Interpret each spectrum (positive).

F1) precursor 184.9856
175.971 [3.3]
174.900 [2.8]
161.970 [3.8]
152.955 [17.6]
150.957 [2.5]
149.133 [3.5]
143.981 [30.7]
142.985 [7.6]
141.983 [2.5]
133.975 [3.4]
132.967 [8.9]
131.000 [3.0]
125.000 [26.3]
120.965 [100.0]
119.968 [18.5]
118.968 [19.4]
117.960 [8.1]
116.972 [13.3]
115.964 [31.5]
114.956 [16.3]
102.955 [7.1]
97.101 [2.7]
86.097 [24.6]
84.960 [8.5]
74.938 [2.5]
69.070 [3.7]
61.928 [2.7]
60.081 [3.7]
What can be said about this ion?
Likely inorganic or metal-containing ion. Eluted at 7.7 min.

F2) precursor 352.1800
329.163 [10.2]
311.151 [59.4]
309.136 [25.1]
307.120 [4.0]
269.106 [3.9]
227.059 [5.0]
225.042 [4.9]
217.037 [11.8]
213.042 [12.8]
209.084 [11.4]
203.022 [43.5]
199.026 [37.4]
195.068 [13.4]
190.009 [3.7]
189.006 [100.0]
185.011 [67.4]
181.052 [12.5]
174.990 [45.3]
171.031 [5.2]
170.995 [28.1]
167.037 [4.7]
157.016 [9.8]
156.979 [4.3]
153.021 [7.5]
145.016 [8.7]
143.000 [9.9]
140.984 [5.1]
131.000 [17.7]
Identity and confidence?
Likely metal adduct ion. Eluted at 7.7 min.

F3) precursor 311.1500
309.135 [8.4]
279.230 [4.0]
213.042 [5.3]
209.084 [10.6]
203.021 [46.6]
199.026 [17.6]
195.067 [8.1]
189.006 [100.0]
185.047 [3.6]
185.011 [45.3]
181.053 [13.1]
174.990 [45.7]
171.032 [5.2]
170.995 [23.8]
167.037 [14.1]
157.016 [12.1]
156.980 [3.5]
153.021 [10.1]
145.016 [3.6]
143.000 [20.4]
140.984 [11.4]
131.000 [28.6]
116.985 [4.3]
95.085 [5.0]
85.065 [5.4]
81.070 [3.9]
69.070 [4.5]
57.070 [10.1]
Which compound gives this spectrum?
Fragments with one fitting formula: 95.085 C7H11+, 85.065 C5H9O+, 57.070 C4H9+. Eluted at 7.7 min.

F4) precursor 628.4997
415.254 [10.0] <C18H39O10+>
221.139 [2.8]
177.112 [15.5] <C8H17O4+>
133.086 [62.0] <C6H13O3+>
89.060 [100.0] <C4H9O2+>
87.044 [5.2] <C4H7O2+>
What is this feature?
[M+NH4]+ of C32H66O10; a weak lead is CCCCCCCCCCCCCCOCCOCCOCCOCCOCCOCCOCCOCCOCCO or something close to it. Likely class: Organooxygen compounds. Eluted at 7.7 min.
Candidates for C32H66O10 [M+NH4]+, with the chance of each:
- CCCCCCCCCCCCCCOCCOCCOCCOCCOCCOCCOCCOCCOCCO, p=66%
- none of these, p=34%

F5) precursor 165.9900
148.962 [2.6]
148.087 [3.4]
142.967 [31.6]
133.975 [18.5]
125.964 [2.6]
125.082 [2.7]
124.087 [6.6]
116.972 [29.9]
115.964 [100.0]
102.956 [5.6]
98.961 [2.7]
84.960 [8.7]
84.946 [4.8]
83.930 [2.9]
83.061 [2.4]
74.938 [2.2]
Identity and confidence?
Likely inorganic or metal-containing ion. Eluted at 7.7 min.

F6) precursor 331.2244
331.224 [100.0] <C19H32NaO3+ precursor>
294.231 [12.1]
253.952 [9.8]
186.135 [10.2]
175.149 [9.9] <C13H19+>
162.136 [20.2]
146.105 [15.3]
145.101 [10.4] <C11H13+>
135.117 [15.8] <C10H15+>
132.089 [11.9]
122.105 [14.4]
121.101 [20.0] <C9H13+>
109.101 [16.1] <C8H13+>
107.086 [12.0] <C8H11+>
105.070 [12.8] <C8H9+>
95.086 [10.0] <C7H11+>
94.073 [9.7]
93.070 [12.2] <C7H9+>
91.054 [14.3] <C7H7+>
81.070 [13.7] <C6H9+>
79.054 [8.9] <C6H7+>
69.912 [7.5]
67.055 [12.4] <C5H7+>
57.970 [6.7]
What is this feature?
Ion formula probably C19H32NaO3+. Another ion of the same compound would help confirm this. Eluted at 7.7 min.

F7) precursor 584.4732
371.228 [16.4] <C16H35O9+>
327.201 [2.6]
283.175 [2.4]
221.139 [2.5]
177.112 [15.5] <C8H17O4+>
133.086 [62.9] <C6H13O3+>
89.060 [100.0] <C4H9O2+>
87.044 [4.1] <C4H7O2+>
What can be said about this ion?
[M+NH4]+ of C30H62O9; a weak lead is CCCCCCCCCCCCCCOCCOCCOCCOCCOCCOCCOCCOCCO or something close to it. Likely class: Organooxygen compounds. Eluted at 7.7 min.
Candidates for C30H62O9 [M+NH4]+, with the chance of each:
- CCCCCCCCCCCCCCOCCOCCOCCOCCOCCOCCOCCOCCO, p=60%
- none of these, p=40%

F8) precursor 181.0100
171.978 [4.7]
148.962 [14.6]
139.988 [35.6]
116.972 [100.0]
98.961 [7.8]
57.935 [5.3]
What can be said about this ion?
Likely inorganic or metal-containing ion. Eluted at 7.7 min.

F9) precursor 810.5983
630.361 [5.2]
430.924 [5.2]
320.778 [5.2]
314.994 [4.7]
288.055 [5.0]
281.125 [4.4]
232.179 [5.1]
184.073 [100.0] <C5H15NO4P+>
146.982 [40.2]
122.136 [4.6]
95.086 [5.6] <C7H11+>
86.097 [36.1] <C5H12N+>
78.900 [4.0]
71.890 [3.8]
56.990 [4.0]
Best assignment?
Ion C46H85NO8P+, likely [M+H]+ of C46H84NO8P; structure open. Likely class: Glycerophospholipids. A better scan would help confirm this. Eluted at 7.8 min.

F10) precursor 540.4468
328.203 [2.4]
327.201 [27.8] <C14H31O8+>
283.176 [2.8]
239.148 [2.8]
221.139 [2.1]
177.112 [15.1]
133.086 [64.6]
90.063 [2.4]
89.060 [100.0]
Identity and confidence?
[M+NH4]+ of C28H58O8; a weak lead is CCCCCCCCCCCCCCOCCOCCOCCOCCOCCOCCOCCO or something close to it. Eluted at 7.8 min.
Candidates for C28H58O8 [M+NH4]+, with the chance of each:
- CCCCCCCCCCCCCCOCCOCCOCCOCCOCCOCCOCCO, p=61%
- none of these, p=39%

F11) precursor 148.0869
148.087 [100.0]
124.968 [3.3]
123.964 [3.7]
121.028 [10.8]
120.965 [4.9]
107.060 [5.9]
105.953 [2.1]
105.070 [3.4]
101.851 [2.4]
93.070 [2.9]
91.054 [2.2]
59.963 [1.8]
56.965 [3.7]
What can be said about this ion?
The ion is C8H10N3+. A better scan would help confirm this. Eluted at 7.8 min.

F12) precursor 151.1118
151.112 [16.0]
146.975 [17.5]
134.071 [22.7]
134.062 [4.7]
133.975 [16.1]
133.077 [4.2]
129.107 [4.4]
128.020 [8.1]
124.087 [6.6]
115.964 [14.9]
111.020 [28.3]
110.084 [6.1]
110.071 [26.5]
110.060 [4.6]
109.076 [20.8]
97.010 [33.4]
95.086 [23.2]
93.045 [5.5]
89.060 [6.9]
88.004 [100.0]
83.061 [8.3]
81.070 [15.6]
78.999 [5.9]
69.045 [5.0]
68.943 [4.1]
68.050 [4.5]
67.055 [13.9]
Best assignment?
Ion formula probably C10H15O+. Eluted at 7.8 min.

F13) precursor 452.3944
240.152 [5.2]
239.149 [64.0] <C10H23O6+>
195.123 [4.2] <C8H19O5+>
177.112 [10.3]
151.097 [6.6] <C6H15O4+>
134.089 [2.4]
133.086 [66.0]
90.063 [2.9]
89.060 [100.0]
Which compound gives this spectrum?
Likely CCCCCCCCCCCCCCOCCOCCOCCOCCOCCO or a close isomer (C24H50O6, [M+NH4]+). Likely class: Organooxygen compounds. Eluted at 7.8 min.
Candidates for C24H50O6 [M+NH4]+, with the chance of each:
- CCCCCCCCCCCCCCOCCOCCOCCOCCOCCO, p=75%
- none of these, p=25%

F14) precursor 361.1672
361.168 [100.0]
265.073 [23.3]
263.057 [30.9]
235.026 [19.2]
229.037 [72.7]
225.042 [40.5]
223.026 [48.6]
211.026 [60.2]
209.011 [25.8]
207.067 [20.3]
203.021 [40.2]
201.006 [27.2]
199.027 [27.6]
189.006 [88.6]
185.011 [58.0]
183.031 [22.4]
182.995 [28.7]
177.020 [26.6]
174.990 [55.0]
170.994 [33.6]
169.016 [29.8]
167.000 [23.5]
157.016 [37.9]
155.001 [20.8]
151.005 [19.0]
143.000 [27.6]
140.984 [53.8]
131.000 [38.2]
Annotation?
Likely metal adduct ion. Eluted at 7.8 min.

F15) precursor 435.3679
239.149 [26.5] <C10H23O6+>
195.123 [32.9] <C8H19O5+>
184.074 [19.5]
177.112 [7.4]
133.086 [56.6]
116.967 [5.3]
111.959 [4.3]
89.060 [100.0]
86.096 [4.7]
85.033 [4.1]
Identity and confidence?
[M+H]+ of C24H50O6; a weak lead is CCCCCCCCCCCCCCOCCOCCOCCOCCOCCO or something close to it. Eluted at 7.8 min.
Candidates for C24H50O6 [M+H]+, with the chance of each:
- CCCCCCCCCCCCCCOCCOCCOCCOCCOCCO, p=51%
- CCCCCCCCCCCCC(C)OCCOCCOCCOCCOCCO (in silico), p=3%
- none of these, p=46%

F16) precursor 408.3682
248.860 [2.3]
195.123 [96.7] <C8H19O5+>
177.112 [10.1]
151.097 [4.9] <C6H15O4+>
143.872 [2.4]
133.958 [2.1]
133.086 [46.8]
120.098 [2.1]
89.060 [100.0]
87.044 [2.8]
Which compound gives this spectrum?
[M+NH4]+ of C22H46O5; a weak lead is 2-[2-[2-(2-tetradecoxyethoxy)ethoxy]ethoxy]ethanol, CCCCCCCCCCCCCCOCCOCCOCCOCCO or something close to it. Likely class: Organooxygen compounds. Eluted at 7.8 min.
Candidates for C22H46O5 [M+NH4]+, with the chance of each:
- 2-[2-[2-(2-tetradecoxyethoxy)ethoxy]ethoxy]ethanol, CCCCCCCCCCCCCCOCCOCCOCCOCCO, p=64%
- none of these, p=36%

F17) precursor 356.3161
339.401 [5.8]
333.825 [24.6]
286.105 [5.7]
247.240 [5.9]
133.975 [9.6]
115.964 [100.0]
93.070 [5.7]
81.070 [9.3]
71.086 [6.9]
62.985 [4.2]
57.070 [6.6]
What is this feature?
The ion is C21H42NO3+. A better scan would help confirm this. Some main peaks are unassigned, so the spectrum may be mixed. Eluted at 7.8 min.

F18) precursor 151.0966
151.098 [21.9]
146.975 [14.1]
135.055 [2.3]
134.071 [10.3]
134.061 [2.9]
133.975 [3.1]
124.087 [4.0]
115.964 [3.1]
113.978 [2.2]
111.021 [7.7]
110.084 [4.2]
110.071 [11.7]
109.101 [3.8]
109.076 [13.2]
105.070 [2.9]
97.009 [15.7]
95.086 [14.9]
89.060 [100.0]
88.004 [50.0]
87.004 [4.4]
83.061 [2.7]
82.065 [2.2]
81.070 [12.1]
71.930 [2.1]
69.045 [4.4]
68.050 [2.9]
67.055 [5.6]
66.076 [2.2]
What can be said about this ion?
Likely Triethylene glycol, OCCOCCOCCO (C6H14O4, [M+H]+). Eluted at 7.8 min.

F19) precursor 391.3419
264.761 [2.6]
195.123 [37.5] <C8H19O5+>
184.074 [4.4]
151.097 [12.3] <C6H15O4+>
133.086 [33.6]
107.070 [3.6]
93.069 [2.6]
89.060 [100.0]
57.071 [2.3]
Identity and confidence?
Likely 2-[2-[2-(2-tetradecoxyethoxy)ethoxy]ethoxy]ethanol, CCCCCCCCCCCCCCOCCOCCOCCOCCO or a close isomer (C22H46O5, [M+H]+). Eluted at 7.8 min.
Candidates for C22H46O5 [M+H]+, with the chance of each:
- 2-[2-[2-(2-tetradecoxyethoxy)ethoxy]ethoxy]ethanol, CCCCCCCCCCCCCCOCCOCCOCCOCCO, p=72%
- none of these, p=28%

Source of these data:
Source: Mus musculus
MS platform: Q Exactive
Preparation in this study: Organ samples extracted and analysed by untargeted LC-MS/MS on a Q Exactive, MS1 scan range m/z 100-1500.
Sex: female
Material: heart
Project: ABX 3D Mouse Plates 22-28
